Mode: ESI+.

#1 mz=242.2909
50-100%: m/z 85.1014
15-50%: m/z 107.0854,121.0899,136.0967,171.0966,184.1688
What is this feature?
No formula scored well. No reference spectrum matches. RT 10.0 min.

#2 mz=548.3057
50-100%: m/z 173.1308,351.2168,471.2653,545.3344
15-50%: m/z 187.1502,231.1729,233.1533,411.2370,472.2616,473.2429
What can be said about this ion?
Tentative composition C26H46NO11+. RT 5.3 min.

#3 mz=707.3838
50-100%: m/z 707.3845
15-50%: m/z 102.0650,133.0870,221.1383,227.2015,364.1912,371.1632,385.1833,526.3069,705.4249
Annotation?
Low-mass fragments fit 102.0650 C3H8N3O+. No formula scored well. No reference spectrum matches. RT 5.8 min.

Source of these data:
Species: Homo sapiens
Mass spectrometer: maXis
Study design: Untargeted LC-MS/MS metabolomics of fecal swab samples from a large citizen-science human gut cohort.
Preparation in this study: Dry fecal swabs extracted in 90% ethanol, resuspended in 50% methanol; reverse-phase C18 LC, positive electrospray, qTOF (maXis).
Clinical group: unhealthy (not otherwise specified)
Material: feces
Extract: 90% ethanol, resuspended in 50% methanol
Project: AmericanGut3K dataset
Tags: Fecal
